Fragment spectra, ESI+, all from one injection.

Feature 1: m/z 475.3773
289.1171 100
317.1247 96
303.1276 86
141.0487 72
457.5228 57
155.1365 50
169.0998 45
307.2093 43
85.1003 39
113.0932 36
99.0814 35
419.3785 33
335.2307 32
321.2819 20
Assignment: Composition C30H51O4+; not identified further. This scan alone may not settle the call. Much of the strong signal is not assigned to this ion. Retention 52.1 min.

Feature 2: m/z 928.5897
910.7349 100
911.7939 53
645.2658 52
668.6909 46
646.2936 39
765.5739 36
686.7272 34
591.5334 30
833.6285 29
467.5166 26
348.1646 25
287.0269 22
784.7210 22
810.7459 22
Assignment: Ion formula probably C49H87NO13P+. Retention 49.3 min.

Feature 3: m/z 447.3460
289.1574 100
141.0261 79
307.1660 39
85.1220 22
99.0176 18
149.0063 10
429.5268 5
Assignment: Ion formula probably C28H47O4+. This scan alone may not settle the call. Much of the strong signal is not assigned to this ion. Retention 50.4 min.

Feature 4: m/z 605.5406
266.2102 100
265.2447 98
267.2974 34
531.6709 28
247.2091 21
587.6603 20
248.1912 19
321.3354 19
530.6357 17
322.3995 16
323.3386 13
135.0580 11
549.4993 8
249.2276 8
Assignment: Ion formula probably C39H71O4+. What was isolated is the M+2 isotope of that ion. Retention 49.5 min.

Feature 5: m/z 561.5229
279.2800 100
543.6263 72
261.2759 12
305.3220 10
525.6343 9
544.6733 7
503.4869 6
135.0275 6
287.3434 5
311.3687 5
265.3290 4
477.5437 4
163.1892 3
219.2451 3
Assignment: Ion formula probably C37H69O3+. This scan alone may not settle the call. Much of the strong signal is not assigned to this ion. Retention 59.0 min.

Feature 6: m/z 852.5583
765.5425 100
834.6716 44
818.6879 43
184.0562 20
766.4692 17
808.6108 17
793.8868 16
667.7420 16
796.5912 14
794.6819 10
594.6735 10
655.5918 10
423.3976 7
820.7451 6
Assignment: Ion formula probably C43H83NO13P+. Another ion of the same compound would help confirm this. Retention 45.5 min.

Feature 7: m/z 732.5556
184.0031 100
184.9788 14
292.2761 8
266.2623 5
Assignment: Tentative formulas, best first: C40H79NO8P+, score 0.19. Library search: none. Retention 56.7 min.

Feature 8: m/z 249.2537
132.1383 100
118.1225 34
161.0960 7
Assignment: Low-mass fragments fit 132.1383 C7H18NO+, 118.1225 C6H16NO+. Formula: undetermined. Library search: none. Retention 46.9 min.

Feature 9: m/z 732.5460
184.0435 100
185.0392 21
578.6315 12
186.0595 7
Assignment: Tentative formulas, best first: C40H80NO6P2+, score 0.20. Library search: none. Retention 50.5 min.

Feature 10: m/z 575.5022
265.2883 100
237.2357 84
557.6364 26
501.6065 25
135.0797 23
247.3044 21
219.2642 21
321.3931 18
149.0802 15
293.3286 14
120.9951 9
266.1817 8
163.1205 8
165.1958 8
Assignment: Ion formula probably C37H67O4+. Retention 54.5 min.

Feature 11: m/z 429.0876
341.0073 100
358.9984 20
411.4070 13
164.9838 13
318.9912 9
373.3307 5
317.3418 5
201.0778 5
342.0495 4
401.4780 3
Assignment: Likely siloxane background ion. This scan alone may not settle the call. Estimated probability 0.93. Retention 48.8 min.

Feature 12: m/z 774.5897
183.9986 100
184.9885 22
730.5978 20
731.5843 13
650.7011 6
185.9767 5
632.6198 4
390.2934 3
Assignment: Losses from the precursor: HNCO to 731.5843, CO2 to 730.5978. Formula: undetermined. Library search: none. Retention 56.9 min.

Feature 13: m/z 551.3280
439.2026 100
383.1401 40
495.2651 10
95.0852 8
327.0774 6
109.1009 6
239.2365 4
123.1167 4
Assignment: Tentatively bis(2,4-ditert-butylphenyl) phenyl phosphate, CC(C)(C)c1ccc(OP(=O)(Oc2ccccc2)Oc2ccc(C(C)(C)C)cc2C(C)(C)C)c(C(C)(C)C)c1 or a related isomer (C34H47O4P, [M+H]+). Estimated probability 0.52. Retention 47.8 min.
Peaks: 95.0852 C7H11+ | 109.1009 C8H13+ | 327.0774 C18H16O4P+ | 383.1401 C22H24O4P+ (loss of C12H24) | 439.2026 C26H32O4P+ (loss of C8H16) | 495.2651 C30H40O4P+ (loss of C4H8)
Possible structures for C34H47O4P [M+H]+ (probability): bis(2,4-ditert-butylphenyl) phenyl phosphate, CC(C)(C)c1ccc(OP(=O)(Oc2ccccc2)Oc2ccc(C(C)(C)C)cc2C(C)(C)C)c(C(C)(C)C)c1, p=0.33 | something else, p=0.67

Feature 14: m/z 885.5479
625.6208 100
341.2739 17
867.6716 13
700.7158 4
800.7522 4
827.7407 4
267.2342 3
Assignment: Ion formula probably C47H82O13P+. Another ion of the same compound would help confirm this. Much of the strong signal is not assigned to this ion. Retention 47.5 min.

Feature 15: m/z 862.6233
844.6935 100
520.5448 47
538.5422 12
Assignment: Composition C46H88NO13+; not identified further. This scan alone may not settle the call. Much of the strong signal is not assigned to this ion. Retention 51.1 min.

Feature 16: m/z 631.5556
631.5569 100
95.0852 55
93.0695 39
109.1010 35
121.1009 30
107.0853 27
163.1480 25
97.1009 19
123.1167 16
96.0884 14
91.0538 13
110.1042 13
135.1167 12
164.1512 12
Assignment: Low-mass fragments fit 163.1480 C12H19+, 135.1167 C10H15+, 123.1167 C9H15+, 121.1009 C9H13+, 109.1010 C8H13+, 107.0853 C8H11+, 97.1009 C7H13+, 95.0852 C7H11+, 93.0695 C7H9+, 91.0538 C7H7+. Tentative formulas, best first: C43H71N2O+, score 0.19. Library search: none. Retention 51.4 min.

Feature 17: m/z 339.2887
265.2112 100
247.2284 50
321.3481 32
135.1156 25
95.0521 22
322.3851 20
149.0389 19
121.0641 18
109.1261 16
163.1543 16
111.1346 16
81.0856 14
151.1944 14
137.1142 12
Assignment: Ion formula probably C21H39O3+. Much of the strong signal is not assigned to this ion. Retention 47.9 min.

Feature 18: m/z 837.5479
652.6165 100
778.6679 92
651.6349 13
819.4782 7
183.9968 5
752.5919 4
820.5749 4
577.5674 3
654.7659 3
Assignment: Ion formula probably C43H82O13P+. Another ion of the same compound would help confirm this. Much of the strong signal is not assigned to this ion. Retention 48.6 min.

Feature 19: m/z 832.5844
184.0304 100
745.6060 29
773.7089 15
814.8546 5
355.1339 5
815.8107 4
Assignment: Probably PC 40:7, C48H82NO8P, as [M+H]+. Estimated probability 0.74. Retention 53.2 min.
Peaks: 355.1339 C24H19O3+

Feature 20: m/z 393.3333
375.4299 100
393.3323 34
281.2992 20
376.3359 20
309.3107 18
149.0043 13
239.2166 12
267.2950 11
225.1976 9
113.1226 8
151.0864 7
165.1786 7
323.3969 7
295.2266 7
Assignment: Low-mass fragments fit 151.0864 C8H11N2O+. Formula: undetermined. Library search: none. Retention 44.7 min.

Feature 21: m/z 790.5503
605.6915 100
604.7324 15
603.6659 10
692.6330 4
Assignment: Ion formula probably C42H79NO10P+. What was isolated is the M+2 isotope of that ion. Retention 51.2 min.

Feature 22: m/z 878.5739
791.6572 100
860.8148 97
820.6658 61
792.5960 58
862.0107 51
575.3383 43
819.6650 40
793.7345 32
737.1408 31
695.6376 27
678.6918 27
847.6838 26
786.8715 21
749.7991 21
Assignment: Ion formula probably C45H85NO13P+. Much of the strong signal is not assigned to this ion. Retention 48.5 min.

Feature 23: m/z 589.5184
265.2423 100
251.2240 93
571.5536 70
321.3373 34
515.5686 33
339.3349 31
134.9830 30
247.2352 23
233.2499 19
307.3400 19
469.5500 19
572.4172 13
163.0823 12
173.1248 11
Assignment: Composition C38H69O4+; not identified further. This scan alone may not settle the call. Much of the strong signal is not assigned to this ion. Retention 47.2 min.

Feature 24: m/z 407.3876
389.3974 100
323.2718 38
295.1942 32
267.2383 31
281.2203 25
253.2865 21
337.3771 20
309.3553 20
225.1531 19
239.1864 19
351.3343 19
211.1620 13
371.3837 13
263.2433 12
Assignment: Composition C27H51O2+; not identified further. This scan alone may not settle the call. Much of the strong signal is not assigned to this ion. Retention 48.9 min.

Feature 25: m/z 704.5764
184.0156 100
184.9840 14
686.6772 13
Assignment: Ion formula probably C39H80N2O6P+. What was isolated is the M+1 isotope of that ion. Estimated probability 0.53. Retention 54.5 min.

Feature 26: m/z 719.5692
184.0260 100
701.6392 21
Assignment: Tentative formulas, best first: C39H80N2O7P+, score 0.16. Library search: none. Retention 50.4 min.

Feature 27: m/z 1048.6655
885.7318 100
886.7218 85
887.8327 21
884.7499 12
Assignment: Ion formula probably C52H97NNaO18+. What was isolated is the M+2 isotope of that ion. Retention 49.9 min.

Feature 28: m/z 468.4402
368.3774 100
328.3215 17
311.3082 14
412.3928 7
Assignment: Ion formula probably C29H58NO3+. Much of the strong signal is not assigned to this ion. Retention 51.6 min.

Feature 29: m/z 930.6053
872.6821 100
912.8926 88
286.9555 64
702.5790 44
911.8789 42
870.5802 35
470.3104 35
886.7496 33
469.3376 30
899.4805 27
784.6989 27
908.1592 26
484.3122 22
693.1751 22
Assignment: Ion formula probably C49H89NO13P+. Much of the strong signal is not assigned to this ion. Retention 51.9 min.

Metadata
Species: Homo sapiens
Instrument: LTQ Orbitrap Velos
This injection: method: lipidomics LC-MS/MS, positive mode, HSS T3, LTQ Orbitrap Velos; treatment: icMERS-CoV infection; material: primary lung fibroblasts; time: 48 h
Data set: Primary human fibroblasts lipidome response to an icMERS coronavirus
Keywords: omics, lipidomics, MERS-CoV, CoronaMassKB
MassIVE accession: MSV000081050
